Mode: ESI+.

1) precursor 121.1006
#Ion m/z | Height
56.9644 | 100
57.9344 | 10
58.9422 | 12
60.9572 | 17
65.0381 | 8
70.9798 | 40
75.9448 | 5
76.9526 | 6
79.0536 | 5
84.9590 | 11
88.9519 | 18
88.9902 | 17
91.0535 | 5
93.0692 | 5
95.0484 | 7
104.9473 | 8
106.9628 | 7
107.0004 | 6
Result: Ion formula C9H13+; adduct and structure open. Possibly formed in the source. Some main peaks are unassigned, so the spectrum may be mixed. tR 614 s.

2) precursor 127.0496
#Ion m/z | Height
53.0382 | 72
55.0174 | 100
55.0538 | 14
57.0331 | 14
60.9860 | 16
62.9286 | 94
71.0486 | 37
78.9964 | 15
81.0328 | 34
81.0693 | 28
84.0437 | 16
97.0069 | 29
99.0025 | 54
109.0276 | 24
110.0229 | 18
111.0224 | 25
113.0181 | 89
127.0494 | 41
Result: Best ion formula, uncertain: C5H7N2O2+. This spectrum alone may not be enough to confirm it. tR 618 s.

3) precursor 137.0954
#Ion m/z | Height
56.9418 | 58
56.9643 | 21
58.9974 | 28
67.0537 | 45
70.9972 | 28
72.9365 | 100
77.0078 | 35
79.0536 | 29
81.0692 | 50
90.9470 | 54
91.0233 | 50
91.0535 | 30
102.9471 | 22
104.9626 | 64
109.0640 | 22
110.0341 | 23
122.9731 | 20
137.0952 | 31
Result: Best ion formula, uncertain: C9H13O+. This spectrum alone may not be enough to confirm it. Some main peaks are unassigned, so the spectrum may be mixed. tR 624 s.

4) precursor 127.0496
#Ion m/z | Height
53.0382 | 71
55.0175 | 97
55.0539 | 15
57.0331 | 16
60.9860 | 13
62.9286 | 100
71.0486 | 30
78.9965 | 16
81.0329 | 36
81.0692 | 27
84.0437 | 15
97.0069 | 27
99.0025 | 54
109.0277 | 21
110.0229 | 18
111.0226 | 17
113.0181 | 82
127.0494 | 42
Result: Best ion formula, uncertain: C5H7N2O2+. This spectrum alone may not be enough to confirm it. tR 640 s.

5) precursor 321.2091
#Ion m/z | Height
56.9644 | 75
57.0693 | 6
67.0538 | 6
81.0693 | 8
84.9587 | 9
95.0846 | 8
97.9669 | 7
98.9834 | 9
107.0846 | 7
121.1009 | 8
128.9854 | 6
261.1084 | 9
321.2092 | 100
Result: Low-mass fragments fit 121.1009 C9H13+, 107.0846 C8H11+, 95.0846 C7H11+, 81.0693 C6H9+, 67.0538 C5H7+, 57.0693 C4H9+. tR 648 s.

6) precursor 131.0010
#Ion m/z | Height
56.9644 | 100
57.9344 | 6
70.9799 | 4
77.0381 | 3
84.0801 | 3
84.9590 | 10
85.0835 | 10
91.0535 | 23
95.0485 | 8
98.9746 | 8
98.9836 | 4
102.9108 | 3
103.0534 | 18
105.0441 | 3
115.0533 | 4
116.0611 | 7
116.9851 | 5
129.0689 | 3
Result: Likely calcium adduct ion: CaC3H7O3+. tR 655 s.

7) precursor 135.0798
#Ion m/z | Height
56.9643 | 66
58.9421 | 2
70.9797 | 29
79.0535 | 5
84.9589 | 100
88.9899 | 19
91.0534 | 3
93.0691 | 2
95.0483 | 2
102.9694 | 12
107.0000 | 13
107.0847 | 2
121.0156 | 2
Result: Best ion formula, uncertain: C9H11O+. This ion alone may not settle the call. Some main peaks are unassigned, so the spectrum may be mixed. tR 660 s.

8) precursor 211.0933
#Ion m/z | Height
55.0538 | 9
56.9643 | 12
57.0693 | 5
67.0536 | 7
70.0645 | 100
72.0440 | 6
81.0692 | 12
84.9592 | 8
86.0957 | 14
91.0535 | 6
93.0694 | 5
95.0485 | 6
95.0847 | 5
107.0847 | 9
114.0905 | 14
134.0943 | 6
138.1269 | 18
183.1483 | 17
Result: Low-mass fragments fit 95.0847 C7H11+, 81.0692 C6H9+, 72.0440 C3H6NO+, 70.0645 C4H8N+, 67.0536 C5H7+, 57.0693 C4H9+, 55.0538 C4H7+. Often a marker: 70.0645 (proline immonium); isomers are possible. tR 663 s.

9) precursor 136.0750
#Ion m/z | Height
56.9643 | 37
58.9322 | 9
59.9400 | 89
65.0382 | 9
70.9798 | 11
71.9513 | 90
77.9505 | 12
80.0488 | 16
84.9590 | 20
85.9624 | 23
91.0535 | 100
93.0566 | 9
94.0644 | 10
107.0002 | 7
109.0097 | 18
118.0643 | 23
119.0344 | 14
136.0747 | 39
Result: Ion formula C8H10NO+; adduct and structure open. tR 664 s.

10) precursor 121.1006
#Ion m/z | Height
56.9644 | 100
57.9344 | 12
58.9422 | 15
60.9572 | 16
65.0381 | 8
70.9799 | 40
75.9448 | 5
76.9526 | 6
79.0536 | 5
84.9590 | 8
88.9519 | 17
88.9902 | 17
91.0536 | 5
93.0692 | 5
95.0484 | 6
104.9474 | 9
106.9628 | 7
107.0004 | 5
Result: Ion formula C9H13+; adduct and structure open. Possibly formed in the source. Some main peaks are unassigned, so the spectrum may be mixed. tR 671 s.

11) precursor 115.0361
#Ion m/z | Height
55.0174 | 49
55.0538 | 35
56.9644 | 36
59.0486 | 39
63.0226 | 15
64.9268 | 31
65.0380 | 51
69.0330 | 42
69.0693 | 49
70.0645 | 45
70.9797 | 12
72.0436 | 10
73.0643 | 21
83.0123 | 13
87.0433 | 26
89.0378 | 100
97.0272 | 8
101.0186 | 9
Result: Low-mass fragments fit 59.0486 C3H7O+. tR 672 s.

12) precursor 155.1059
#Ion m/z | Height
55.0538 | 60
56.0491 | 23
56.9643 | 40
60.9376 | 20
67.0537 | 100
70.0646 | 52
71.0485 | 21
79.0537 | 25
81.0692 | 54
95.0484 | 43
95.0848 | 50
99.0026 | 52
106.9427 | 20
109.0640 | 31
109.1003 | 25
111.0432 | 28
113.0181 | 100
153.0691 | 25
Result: Losses from the precursor: CH2O2 to 109.1003, C2H6O to 109.0640, C2H4O2 to 95.0848. Low-mass fragments fit 111.0432 C6H7O2+, 109.1003 C8H13+, 109.0640 C7H9O+, 95.0848 C7H11+, 95.0484 C6H7O+, 81.0692 C6H9+, 79.0537 C6H7+, 71.0485 C4H7O+, 67.0537 C5H7+, 55.0538 C4H7+. tR 678 s.

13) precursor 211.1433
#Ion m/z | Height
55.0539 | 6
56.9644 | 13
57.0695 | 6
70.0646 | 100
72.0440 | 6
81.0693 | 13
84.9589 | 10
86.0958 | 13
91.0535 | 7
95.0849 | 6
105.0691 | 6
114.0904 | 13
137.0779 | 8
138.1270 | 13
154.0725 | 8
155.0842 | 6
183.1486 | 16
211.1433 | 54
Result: [M+H]+ of C11H18N2O2; a weak lead is Cyclo(proline-leucine), CC(C)CC1NC(=O)C2CCCN2C1=O or something close to it. tR 684 s.
Annotated peaks: m/z 211.1433 precursor | m/z 183.1486 C10H19N2O+ (loss of CO) | m/z 138.1270 C9H16N+ (loss of C2H3NO2) | m/z 114.0904 C6H12NO+ (loss of C5H7NO) | m/z 105.0691 C8H9+ | m/z 95.0849 C7H11+ | m/z 91.0535 C7H7+ | m/z 86.0958 C5H12N+ | m/z 81.0693 C6H9+ | m/z 72.0440 C3H6NO+ | m/z 70.0646 C4H8N+ | m/z 57.0695 C4H9+ | m/z 55.0539 C4H7+
Structure candidates for C11H18N2O2 [M+H]+, most likely first: Cyclo(proline-leucine), CC(C)CC1NC(=O)C2CCCN2C1=O: 63% | something else: 37%

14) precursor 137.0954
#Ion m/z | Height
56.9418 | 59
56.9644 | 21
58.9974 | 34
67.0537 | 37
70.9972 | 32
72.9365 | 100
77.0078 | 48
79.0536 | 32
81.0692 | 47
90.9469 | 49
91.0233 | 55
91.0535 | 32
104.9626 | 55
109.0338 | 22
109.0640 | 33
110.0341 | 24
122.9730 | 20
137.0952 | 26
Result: Best ion formula, uncertain: C9H13O+. This spectrum alone may not be enough to confirm it. Some main peaks are unassigned, so the spectrum may be mixed. tR 692 s.

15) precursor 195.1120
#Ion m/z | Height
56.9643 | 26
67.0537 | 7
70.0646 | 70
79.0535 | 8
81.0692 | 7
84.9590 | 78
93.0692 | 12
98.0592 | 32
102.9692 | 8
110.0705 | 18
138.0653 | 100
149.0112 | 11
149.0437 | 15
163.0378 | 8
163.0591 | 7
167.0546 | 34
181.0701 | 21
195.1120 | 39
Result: Best ion formula, uncertain: C10H15N2O2+. Some main peaks are unassigned, so the spectrum may be mixed. tR 701 s.

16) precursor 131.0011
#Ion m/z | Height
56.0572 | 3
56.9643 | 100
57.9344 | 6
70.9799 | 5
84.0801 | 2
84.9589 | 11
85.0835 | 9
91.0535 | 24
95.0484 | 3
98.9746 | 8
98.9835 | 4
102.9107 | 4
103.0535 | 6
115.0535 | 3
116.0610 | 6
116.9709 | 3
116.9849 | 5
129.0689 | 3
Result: Likely calcium adduct ion: CaC3H7O3+. tR 701 s.

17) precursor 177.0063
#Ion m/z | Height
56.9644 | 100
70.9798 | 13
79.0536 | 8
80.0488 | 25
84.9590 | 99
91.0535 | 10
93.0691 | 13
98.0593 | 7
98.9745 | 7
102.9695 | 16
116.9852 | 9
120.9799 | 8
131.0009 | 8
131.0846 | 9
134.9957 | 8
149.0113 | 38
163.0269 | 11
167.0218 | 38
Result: Likely calcium adduct ion: CaC4H9O5+. tR 722 s.

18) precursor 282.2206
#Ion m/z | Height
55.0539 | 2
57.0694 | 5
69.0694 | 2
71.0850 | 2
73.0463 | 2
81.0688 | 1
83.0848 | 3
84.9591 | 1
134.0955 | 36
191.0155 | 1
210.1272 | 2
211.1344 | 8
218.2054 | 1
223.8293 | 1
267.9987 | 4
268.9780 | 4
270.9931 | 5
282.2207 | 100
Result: Tentatively DBDPA, CC(C)(C)c1ccc(Nc2ccc(C(C)(C)C)cc2)cc1 (C20H27N, [M+H]+). tR 730 s.
Annotated peaks: m/z 282.2207 precursor | m/z 211.1344 C15H17N+• | m/z 134.0955 C9H12N+ | m/z 83.0848 C6H11+ | m/z 71.0850 C5H11+ | m/z 69.0694 C5H9+ | m/z 57.0694 C4H9+ | m/z 55.0539 C4H7+
Structure candidates for C20H27N [M+H]+, most likely first: DBDPA, CC(C)(C)c1ccc(Nc2ccc(C(C)(C)C)cc2)cc1: 52% | something else: 48%

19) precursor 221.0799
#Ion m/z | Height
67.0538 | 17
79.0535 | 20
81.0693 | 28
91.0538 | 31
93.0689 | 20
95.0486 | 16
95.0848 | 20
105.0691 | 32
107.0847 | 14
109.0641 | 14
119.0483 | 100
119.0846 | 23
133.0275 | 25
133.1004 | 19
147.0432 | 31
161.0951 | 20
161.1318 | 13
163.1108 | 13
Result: Likely formula C12H12O4 ([M+H]+, ion C12H13O4+). tR 731 s.
Annotated peaks: m/z 147.0432 C9H7O2+ (loss of C3H6O2) | m/z 133.1004 C10H13+ (loss of C2O4) | m/z 133.0275 C8H5O2+ (loss of C4H8O2) | m/z 119.0846 C9H11+ | m/z 119.0483 C8H7O+ | m/z 109.0641 C7H9O+ | m/z 107.0847 C8H11+ | m/z 105.0691 C8H9+ | m/z 95.0486 C6H7O+ | m/z 93.0689 C7H9+ | m/z 91.0538 C7H7+ | m/z 81.0693 C6H9+ | m/z 79.0535 C6H7+ | m/z 67.0538 C5H7+

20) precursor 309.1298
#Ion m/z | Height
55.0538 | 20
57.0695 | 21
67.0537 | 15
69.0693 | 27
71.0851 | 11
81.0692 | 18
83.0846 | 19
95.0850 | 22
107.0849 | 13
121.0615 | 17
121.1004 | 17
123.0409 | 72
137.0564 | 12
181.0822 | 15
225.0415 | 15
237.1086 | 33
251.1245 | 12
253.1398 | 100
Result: Best ion formula, uncertain: C14H22NaO6+. tR 737 s.
Annotated peaks: m/z 253.1398 C12H22NaO4+ (loss of C2O2) | m/z 251.1245 C12H20NaO4+ (loss of C2H2O2) | m/z 237.1086 C11H18NaO4+ (loss of C3H4O2) | m/z 181.0822 C8H14NaO3+ | m/z 137.0564 C6H10NaO2+ | m/z 123.0409 C5H8NaO2+ | m/z 121.1004 C9H13+ | m/z 121.0615 C6H10NaO+ | m/z 107.0849 C8H11+ | m/z 95.0850 C7H11+ | m/z 83.0846 C6H11+ | m/z 81.0692 C6H9+ | m/z 71.0851 C5H11+ | m/z 69.0693 C5H9+ | m/z 67.0537 C5H7+ | m/z 57.0695 C4H9+ | m/z 55.0538 C4H7+

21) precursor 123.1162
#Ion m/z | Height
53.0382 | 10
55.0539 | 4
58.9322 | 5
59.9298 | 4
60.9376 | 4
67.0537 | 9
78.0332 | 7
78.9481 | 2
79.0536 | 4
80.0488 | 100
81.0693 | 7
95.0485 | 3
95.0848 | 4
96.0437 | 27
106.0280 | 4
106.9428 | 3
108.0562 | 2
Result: Ion formula C9H15+; adduct and structure open. This scan alone may not settle the call. tR 739 s.

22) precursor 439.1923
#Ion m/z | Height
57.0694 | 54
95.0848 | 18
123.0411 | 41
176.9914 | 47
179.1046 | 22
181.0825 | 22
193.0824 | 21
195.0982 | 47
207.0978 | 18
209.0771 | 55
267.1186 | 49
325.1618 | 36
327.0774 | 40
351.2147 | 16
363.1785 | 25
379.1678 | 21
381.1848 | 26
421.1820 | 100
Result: Best ion formula, uncertain: C20H32NaO9+. tR 740 s.
Annotated peaks: m/z 381.1848 C18H30NaO7+ (loss of C2H2O2) | m/z 363.1785 C20H27O6+ (loss of H5NaO3) | m/z 325.1618 C17H25O6+ | m/z 267.1186 C12H20NaO5+ | m/z 209.0771 C9H14NaO4+ | m/z 207.0978 C10H16NaO3+ | m/z 195.0982 C9H16NaO3+ | m/z 193.0824 C9H14NaO3+ | m/z 181.0825 C8H14NaO3+ | m/z 179.1046 C11H15O2+ | m/z 123.0411 C5H8NaO2+ | m/z 95.0848 C7H11+ | m/z 57.0694 C4H9+

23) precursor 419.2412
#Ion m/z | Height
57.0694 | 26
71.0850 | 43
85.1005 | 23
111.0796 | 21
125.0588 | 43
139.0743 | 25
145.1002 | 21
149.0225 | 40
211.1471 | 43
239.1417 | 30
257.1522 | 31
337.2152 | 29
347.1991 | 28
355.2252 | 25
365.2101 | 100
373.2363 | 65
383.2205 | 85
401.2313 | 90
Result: Ion formula C24H35O6+; adduct and structure open. tR 744 s.
Annotated peaks: m/z 355.2252 C23H31O3+ (loss of CH2O2 + H2O) | m/z 347.1991 C24H27O2+ (loss of H8O4) | m/z 257.1522 C17H21O2+ | m/z 239.1417 C17H19O+ | m/z 211.1471 C16H19+ | m/z 149.0225 C8H5O3+ | m/z 145.1002 C11H13+ | m/z 139.0743 C8H11O2+ | m/z 125.0588 C7H9O2+ | m/z 111.0796 C7H11O+ | m/z 85.1005 C6H13+ | m/z 71.0850 C5H11+ | m/z 57.0694 C4H9+

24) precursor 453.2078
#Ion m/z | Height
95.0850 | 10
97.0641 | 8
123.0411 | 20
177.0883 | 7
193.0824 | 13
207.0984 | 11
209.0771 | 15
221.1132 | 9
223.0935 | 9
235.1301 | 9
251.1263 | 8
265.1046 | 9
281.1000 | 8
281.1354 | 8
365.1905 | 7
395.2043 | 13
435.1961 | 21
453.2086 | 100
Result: Tentative formulas, best first: C21H34NaO9+ 0.73. Top candidate: [M+Na]+ of C21H34O9. Under C21H34NaO9+: assigned ions: 435.1961 C21H32NaO8+, 395.2043 C21H31O7+, 365.1905 C18H30NaO6+, 281.1354 C15H21O5+, 281.1000 C14H17O6+, 265.1046 C14H17O5+, 251.1263 C14H19O4+, 235.1301 C14H19O3+, 221.1132 C11H18NaO3+, 209.0771 C9H14NaO4+, 207.0984 C10H16NaO3+, 193.0824 C9H14NaO3+, 177.0883 C9H14NaO2+, 123.0411 C5H8NaO2+, 97.0641 C6H9O+, 95.0850 C7H11+. Losses from the precursor: H2O to 435.1961. tR 744 s.

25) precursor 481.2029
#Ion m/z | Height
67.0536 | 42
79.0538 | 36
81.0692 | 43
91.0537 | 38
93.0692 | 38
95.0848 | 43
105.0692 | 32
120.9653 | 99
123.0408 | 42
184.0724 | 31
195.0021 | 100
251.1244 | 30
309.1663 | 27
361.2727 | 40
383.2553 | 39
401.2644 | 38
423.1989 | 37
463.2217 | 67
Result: Low-mass fragments fit 105.0692 C8H9+, 95.0848 C7H11+, 93.0692 C7H9+, 91.0537 C7H7+, 81.0692 C6H9+, 79.0538 C6H7+, 67.0536 C5H7+. Often a marker: 91.0537 (benzyl or tropylium); isomers are possible. tR 747 s.

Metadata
MS platform: Orbitrap Fusion Lumos
Run type: blank
Method: C18 HSS T3, positive mode
Title: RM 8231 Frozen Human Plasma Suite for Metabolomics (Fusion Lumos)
